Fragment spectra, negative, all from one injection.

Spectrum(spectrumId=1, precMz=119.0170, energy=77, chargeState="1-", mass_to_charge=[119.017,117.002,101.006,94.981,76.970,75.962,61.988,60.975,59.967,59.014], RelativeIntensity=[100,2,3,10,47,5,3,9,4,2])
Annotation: Reads as inorganic or metal-containing ion. The spectrum may be mixed. Retention time: 616 s.

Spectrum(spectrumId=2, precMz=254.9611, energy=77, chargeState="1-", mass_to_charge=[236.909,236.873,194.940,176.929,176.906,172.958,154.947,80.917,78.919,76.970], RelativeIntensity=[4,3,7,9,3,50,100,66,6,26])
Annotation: Reads as inorganic or metal-containing ion. The spectrum may be mixed. Retention time: 616 s.

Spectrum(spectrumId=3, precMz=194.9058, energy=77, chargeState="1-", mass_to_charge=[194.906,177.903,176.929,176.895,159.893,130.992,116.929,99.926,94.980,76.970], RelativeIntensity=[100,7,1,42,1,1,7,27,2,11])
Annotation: Reads as inorganic or metal-containing ion. Retention time: 616 s.

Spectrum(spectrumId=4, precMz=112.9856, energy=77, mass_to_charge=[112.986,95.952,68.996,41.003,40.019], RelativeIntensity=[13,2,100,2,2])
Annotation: [M-H]- of C2HF3O2, probably Trifluoroacetic acid, O=C(O)C(F)(F)F. Likely class: Carboxylic acids and derivatives. Retention time: 617 s.
Assigned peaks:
  112.986 C2F3O2- precursor
  68.996 CF3- loss of CO2
Ranked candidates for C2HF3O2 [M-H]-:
  0.82 Trifluoroacetic acid, O=C(O)C(F)(F)F
  0.18 not listed

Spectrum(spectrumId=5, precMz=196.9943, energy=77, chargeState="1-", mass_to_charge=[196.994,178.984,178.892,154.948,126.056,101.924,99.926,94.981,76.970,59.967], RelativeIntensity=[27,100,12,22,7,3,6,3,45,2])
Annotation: Reads as inorganic or metal-containing ion. Retention time: 617 s.

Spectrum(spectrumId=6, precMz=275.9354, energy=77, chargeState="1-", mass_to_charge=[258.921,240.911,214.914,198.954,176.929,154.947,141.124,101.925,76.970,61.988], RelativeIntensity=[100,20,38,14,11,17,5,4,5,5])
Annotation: Reads as inorganic or metal-containing ion. Retention time: 617 s.

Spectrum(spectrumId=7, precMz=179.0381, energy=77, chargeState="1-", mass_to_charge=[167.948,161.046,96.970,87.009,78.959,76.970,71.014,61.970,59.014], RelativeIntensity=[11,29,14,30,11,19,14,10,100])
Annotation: Likely formula C6H12O4S ([M-H]-, ion C6H11O4S-). A better scan would help confirm this. Retention time: 618 s.
Assigned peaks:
  87.009 C3H3O3- loss of C3H8OS
  76.970 CHO2S- loss of C5H10O2
  71.014 C3H3O2- loss of C3H8O2S
  59.014 C2H3O2- loss of C4H8O2S

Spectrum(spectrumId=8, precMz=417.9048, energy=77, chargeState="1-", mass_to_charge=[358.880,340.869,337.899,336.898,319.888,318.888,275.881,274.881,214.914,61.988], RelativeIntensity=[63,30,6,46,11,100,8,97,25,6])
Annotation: Reads as inorganic or metal-containing ion. Retention time: 618 s.

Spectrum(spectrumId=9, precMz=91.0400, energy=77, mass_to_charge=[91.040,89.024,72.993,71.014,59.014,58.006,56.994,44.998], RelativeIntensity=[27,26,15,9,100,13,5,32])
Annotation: [M-H]- of C3H8O3; best candidate, uncertain: Glycerol, OCC(O)CO. Likely class: Organooxygen compounds. Retention time: 618 s.
Assigned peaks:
  91.040 C3H7O3- precursor
  59.014 C2H3O2- loss of CH4O
  44.998 CHO2- loss of C2H6O
Ranked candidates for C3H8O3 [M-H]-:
  0.67 Glycerol, OCC(O)CO
  0.33 not listed

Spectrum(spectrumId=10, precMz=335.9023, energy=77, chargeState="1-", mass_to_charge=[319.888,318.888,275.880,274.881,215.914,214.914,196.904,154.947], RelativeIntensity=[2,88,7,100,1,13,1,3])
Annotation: Reads as inorganic or metal-containing ion. Retention time: 618 s.

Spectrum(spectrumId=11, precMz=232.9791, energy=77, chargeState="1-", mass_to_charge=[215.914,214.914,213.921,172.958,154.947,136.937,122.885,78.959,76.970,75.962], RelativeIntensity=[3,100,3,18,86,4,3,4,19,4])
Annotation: Reads as inorganic or metal-containing ion. Retention time: 618 s.

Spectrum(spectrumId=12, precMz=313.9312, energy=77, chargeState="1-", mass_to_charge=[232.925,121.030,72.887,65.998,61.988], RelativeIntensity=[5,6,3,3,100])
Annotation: Reads as inorganic or metal-containing ion. A better scan would help confirm this. Retention time: 618 s.

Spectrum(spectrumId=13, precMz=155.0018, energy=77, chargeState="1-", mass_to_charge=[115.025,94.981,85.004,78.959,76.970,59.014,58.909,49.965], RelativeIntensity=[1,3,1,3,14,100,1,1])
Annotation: Reads as inorganic or metal-containing ion. A better scan would help confirm this. Retention time: 620 s.

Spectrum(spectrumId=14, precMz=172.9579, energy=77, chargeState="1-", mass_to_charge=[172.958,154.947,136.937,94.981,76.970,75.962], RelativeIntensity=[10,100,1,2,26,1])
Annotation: Reads as inorganic or metal-containing ion. Retention time: 620 s.

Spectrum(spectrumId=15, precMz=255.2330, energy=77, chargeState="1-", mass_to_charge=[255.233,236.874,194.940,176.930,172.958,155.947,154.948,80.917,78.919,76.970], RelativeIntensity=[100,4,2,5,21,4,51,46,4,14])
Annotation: Composition C16H31O2-; not identified further. Some main peaks are unassigned, so the spectrum may be mixed. Retention time: 620 s.

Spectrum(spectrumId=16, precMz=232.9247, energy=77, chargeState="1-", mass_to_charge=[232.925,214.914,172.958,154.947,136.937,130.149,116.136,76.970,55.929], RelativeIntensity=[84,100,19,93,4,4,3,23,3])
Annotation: Reads as inorganic or metal-containing ion. The spectrum may be mixed. Retention time: 620 s.

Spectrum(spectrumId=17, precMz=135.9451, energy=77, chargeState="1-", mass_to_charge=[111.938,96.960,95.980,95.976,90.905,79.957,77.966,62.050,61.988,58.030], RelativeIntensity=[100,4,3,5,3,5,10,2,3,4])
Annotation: Reads as inorganic or metal-containing ion. Retention time: 620 s.

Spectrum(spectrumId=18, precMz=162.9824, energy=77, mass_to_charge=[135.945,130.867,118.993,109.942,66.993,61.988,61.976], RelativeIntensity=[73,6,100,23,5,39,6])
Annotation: Best ion formula, uncertain: C3F5O2-. Some main peaks are unassigned, so the spectrum may be mixed. Retention time: 620 s.

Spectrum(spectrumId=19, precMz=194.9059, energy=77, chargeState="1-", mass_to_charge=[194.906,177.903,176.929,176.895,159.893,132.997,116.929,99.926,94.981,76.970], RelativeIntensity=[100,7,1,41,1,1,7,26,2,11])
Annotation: Reads as inorganic or metal-containing ion. Retention time: 621 s.

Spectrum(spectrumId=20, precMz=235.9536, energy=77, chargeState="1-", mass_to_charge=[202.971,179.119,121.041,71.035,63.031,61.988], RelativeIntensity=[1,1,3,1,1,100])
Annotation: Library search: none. Candidate ion formulas, none certain: C5H3ClN3O4S-, score 0.16. Retention time: 621 s.

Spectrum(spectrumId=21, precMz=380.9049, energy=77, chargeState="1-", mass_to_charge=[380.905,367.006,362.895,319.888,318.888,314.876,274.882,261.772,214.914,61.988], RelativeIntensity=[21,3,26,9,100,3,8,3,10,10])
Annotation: Reads as inorganic or metal-containing ion. Retention time: 621 s.

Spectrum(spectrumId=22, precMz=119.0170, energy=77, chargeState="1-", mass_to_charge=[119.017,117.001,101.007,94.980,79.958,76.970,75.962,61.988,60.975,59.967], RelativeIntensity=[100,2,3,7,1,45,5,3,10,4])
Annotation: Reads as inorganic or metal-containing ion. The spectrum may be mixed. Retention time: 621 s.

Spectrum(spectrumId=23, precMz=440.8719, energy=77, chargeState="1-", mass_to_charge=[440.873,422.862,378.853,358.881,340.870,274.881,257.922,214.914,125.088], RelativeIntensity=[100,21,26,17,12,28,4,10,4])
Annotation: Reads as inorganic or metal-containing ion. Retention time: 621 s.

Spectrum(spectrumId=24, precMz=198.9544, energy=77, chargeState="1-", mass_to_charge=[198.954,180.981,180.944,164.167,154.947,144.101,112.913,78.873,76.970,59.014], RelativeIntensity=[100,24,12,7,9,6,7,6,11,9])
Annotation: Reads as inorganic or metal-containing ion. Retention time: 621 s.

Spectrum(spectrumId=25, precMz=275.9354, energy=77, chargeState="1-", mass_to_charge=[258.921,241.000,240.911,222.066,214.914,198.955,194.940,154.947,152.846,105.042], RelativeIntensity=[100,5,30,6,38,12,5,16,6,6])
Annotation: Reads as inorganic or metal-containing ion. Retention time: 621 s.

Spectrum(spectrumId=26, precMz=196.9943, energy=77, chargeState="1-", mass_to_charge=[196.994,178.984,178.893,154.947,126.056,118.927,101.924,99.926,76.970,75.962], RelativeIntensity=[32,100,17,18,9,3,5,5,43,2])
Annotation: Reads as inorganic or metal-containing ion. Retention time: 622 s.

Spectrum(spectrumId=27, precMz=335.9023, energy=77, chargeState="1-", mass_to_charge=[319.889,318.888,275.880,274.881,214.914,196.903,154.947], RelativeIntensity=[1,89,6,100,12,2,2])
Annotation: Reads as inorganic or metal-containing ion. Retention time: 622 s.

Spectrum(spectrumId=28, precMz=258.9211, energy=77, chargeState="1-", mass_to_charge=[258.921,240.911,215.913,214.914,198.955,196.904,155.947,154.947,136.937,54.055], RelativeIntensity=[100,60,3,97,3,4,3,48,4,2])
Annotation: Reads as inorganic or metal-containing ion. Retention time: 622 s.

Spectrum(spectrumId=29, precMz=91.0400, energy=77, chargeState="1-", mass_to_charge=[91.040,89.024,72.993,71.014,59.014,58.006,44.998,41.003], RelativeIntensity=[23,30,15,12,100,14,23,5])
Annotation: [M-H]- of C3H8O3; best candidate, uncertain: Glycerol, OCC(O)CO. Likely class: Organooxygen compounds. Retention time: 623 s.
Assigned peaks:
  91.040 C3H7O3- precursor
  59.014 C2H3O2- loss of CH4O
  44.998 CHO2- loss of C2H6O
  41.003 C2HO- loss of CH6O2
Ranked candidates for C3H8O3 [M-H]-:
  0.67 Glycerol, OCC(O)CO
  0.33 not listed

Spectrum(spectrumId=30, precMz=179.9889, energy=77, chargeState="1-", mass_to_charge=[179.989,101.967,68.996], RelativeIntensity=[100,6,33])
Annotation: Likely formula C3HF6NO ([M-H]-, ion C3F6NO-). A better scan would help confirm this. Retention time: 623 s.
Assigned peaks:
  179.989 C3F6NO- precursor
  68.996 CF3- loss of C2F3NO
Ranked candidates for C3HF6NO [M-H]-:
  0.21 N-(1,1,1,3,3,3-hexafluoropropan-2-ylidene)hydroxylamine, ON=C(C(F)(F)F)C(F)(F)F
  0.20 2,2,2-trifluoro-N-(trifluoromethyl)acetamide, O=C(NC(F)(F)F)C(F)(F)F
  0.59 not listed

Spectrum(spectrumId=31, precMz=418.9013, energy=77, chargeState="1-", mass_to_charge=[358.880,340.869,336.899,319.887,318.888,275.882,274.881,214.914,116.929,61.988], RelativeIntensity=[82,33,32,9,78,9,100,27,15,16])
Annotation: Reads as inorganic or metal-containing ion. Retention time: 623 s.

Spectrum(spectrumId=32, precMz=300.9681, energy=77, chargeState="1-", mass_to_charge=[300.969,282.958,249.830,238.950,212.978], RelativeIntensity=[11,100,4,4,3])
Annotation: Reads as inorganic or metal-containing ion. Retention time: 623 s.

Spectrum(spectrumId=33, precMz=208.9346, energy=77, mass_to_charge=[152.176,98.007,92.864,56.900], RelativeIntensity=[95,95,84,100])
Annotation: Reads as inorganic or metal-containing ion. A better scan would help confirm this. Retention time: 623 s.

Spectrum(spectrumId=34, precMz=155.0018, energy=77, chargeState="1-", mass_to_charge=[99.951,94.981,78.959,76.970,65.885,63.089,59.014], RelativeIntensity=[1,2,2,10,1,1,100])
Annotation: Best ion formula, uncertain: C3H7O5S-. The call may need more than this one scan. Retention time: 624 s.
Assigned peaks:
  76.970 CHO2S- loss of C2H6O3
  59.014 C2H3O2- loss of CH4O3S
Ranked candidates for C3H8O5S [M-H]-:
  0.45 LLQ, O=S(=O)(O)CC(O)CO
  0.03 2,2-dihydroxypropane-1-sulfonic acid, CC(O)(O)CS(=O)(=O)O
  0.52 not listed

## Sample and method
Organism or sample type: Mus musculus
Mass spectrometer: Thermo orbitrap exploris 240
Study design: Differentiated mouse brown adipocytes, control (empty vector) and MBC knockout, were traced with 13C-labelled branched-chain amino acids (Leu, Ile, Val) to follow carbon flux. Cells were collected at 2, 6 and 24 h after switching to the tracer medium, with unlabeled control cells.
This injection: treatment: 13C-labelled BCAA (Leu, Ile, Val) tracer; genotype: MBC knockout; material: differentiated brown adipocytes; time: 24 h; chromatography: HILIC; ACQUITY UPLC BEH Amide (100 × 2.1mm, 1.7um)
Title: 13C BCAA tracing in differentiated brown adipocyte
